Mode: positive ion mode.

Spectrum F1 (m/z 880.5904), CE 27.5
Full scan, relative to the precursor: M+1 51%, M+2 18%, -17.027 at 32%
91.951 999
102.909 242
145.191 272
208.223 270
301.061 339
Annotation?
Tentative composition C45H87NO13P+. This scan alone may not settle the call. Much of the strong signal is not assigned to this ion. Elutes at 594 s.

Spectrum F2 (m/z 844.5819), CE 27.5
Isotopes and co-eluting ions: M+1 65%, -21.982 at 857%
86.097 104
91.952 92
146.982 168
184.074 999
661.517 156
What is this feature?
Tentative composition C49H83NO8P+. Elutes at 594 s.
Annotated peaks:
86.097: C5H12N+
184.074: C5H15NO4P+

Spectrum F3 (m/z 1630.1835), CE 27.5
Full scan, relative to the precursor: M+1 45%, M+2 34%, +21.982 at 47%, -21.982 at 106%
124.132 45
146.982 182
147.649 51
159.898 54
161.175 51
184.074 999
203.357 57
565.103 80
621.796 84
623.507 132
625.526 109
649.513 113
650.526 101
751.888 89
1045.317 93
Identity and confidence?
A weak lead: PC O-36:2;O2, C44H86NO9P, [2M+Na]+. This ion alone may not settle the call. Elutes at 595 s.
Annotated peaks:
146.982: C2H5NaO4P+

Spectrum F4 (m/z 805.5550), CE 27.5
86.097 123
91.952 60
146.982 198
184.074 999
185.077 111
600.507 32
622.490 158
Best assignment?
Probably PC 38:7, C46H78NO8P, as [M+H]+. The selected precursor is its M+1 isotope peak. The spectrum may be mixed. Elutes at 595 s.

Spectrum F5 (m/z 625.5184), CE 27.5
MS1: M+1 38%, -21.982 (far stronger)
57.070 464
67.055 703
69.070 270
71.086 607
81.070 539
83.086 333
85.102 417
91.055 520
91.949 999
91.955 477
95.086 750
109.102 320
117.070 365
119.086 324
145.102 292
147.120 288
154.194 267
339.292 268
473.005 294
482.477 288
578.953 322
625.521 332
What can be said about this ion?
The ion is C41H69O4+. Likely class: Glycerolipids. This scan alone may not settle the call. Elutes at 595 s.
Annotated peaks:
57.070: C4H9+
67.055: C5H7+
69.070: C5H9+
71.086: C5H11+
81.070: C6H9+
83.086: C6H11+
85.102: C6H13+
91.055: C7H7+
95.086: C7H11+
109.102: C8H13+
117.070: C9H9+
119.086: C9H11+
145.102: C11H13+
339.292: C21H39O3+
625.521: precursor

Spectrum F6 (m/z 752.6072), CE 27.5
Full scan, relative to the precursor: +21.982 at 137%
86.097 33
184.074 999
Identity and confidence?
No confident match or formula. Elutes at 598 s.

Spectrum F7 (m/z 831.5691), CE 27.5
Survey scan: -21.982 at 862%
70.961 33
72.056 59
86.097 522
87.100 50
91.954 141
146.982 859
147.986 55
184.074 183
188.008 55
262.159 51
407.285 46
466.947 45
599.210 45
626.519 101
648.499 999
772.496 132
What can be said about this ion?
Probably PC 38:5, C46H82NO8P, as [M+Na]+. The selected precursor is its M+1 isotope peak. Elutes at 598 s.

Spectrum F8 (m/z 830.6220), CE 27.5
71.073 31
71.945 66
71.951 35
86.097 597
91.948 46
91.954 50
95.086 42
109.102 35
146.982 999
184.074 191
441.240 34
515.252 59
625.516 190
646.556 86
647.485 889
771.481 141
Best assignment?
Lipid SM 42:5;O2 (C47H87N2O6P, [M+Na]+); chains and positions are not fixed. The selected precursor is its M+1 isotope peak. The spectrum may be mixed. Elutes at 599 s.

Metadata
MS platform: Thermo Q Exactive Orbitrap
Run type: pooled QC
Run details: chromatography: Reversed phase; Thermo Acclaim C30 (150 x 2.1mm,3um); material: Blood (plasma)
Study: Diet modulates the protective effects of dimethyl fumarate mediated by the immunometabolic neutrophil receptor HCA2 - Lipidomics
